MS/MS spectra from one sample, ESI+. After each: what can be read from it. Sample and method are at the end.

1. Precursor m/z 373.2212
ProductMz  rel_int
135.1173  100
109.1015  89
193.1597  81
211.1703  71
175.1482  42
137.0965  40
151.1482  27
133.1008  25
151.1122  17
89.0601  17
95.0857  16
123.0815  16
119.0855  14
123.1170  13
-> Ion C19H33O7+, likely [M+H]+ of C19H32O7; structure open. Likely class: Fatty Acyls. Estimated probability 0.97. Observed at 3.6 min.
Chance of each structure for C19H32O7 [M+H]+: CC1=CC(=O)CC(C)(C)C1CCC(C)OC1OC(CO)C(O)C(O)C1O (12%) | something else (88%)
Annotated peaks: 211.1703 C13H23O2+ | 193.1597 C13H21O+ | 175.1482 C13H19+ | 151.1482 C11H19+ | 151.1122 C10H15O+ | 137.0965 C9H13O+ | 135.1173 C10H15+ | 133.1008 C10H13+ | 123.1170 C9H15+ | 123.0815 C8H11O+ | 119.0855 C9H11+ | 109.1015 C8H13+ | 95.0857 C7H11+ | 89.0601 C4H9O2+

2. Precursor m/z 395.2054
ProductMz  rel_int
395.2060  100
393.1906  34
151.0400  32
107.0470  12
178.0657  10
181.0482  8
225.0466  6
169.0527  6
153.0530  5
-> Ion formula C19H32NaO7+; adduct and structure open. Another ion of the same compound would help confirm this. Estimated probability 0.92. Observed at 3.6 min.
Annotated peaks: 395.2060 C19H32NaO7+ precursor | 181.0482 C7H10NaO4+ | 153.0530 C6H10NaO3+ | 151.0400 C8H7O3+ | 107.0470 C5H8NaO+

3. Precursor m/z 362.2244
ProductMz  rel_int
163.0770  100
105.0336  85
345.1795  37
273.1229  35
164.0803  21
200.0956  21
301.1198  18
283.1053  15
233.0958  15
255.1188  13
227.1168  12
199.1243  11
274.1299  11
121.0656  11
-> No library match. No formula scored well. Fragments with one fitting formula: 121.0656 C8H9O+. Observed at 3.6 min.

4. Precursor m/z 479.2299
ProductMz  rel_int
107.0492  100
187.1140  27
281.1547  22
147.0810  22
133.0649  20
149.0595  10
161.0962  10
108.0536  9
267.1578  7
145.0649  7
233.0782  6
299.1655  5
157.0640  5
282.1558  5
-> Ion C25H35O9+, likely [M+H]+ of C25H34O9; structure open. Estimated probability 0.98. Observed at 3.6 min.
Chance of each structure for C25H34O9 [M+H]+: OCC1OC(OC(CCc2ccc(O)cc2)CC(O)CCc2ccc(O)cc2)C(O)C(O)C1O (23%) | something else (77%)
Annotated peaks: 299.1655 C19H23O3+ | 281.1547 C19H21O2+ | 267.1578 C15H23O4+ | 161.0962 C11H13O+ | 157.0640 C11H9O+ | 149.0595 C9H9O2+ | 147.0810 C10H11O+ | 145.0649 C10H9O+ | 133.0649 C9H9O+ | 107.0492 C7H7O+

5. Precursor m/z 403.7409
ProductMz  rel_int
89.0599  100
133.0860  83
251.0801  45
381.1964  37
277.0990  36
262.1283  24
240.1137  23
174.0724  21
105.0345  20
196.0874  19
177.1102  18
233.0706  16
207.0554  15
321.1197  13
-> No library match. No formula scored well. Fragments with one fitting formula: 89.0599 C4H9O2+. Observed at 3.7 min.

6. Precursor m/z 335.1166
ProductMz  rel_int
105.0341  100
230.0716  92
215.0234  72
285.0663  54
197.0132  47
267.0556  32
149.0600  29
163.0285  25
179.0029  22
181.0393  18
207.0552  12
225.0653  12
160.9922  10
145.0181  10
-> Reads as metal adduct ion. Estimated probability 0.66. Observed at 3.7 min.

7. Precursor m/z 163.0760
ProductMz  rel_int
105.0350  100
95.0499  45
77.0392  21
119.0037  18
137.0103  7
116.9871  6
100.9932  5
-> Ion formula C10H11O2+; adduct and structure open. Observed at 3.8 min.

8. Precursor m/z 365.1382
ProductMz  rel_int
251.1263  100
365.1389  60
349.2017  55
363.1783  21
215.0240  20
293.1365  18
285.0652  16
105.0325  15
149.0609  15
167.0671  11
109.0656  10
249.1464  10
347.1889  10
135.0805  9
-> Ion formula probably C20H22NaO5+. Another ion of the same compound would help confirm this. Observed at 3.8 min.

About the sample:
Source: Homo sapiens
Acquired on: maXis
Preparation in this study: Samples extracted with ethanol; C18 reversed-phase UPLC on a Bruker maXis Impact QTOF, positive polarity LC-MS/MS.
Sample: material: feces; method: C18 RP-UPLC maXis Impact positive mode; clinical group: healthy late preterm infant
Keywords: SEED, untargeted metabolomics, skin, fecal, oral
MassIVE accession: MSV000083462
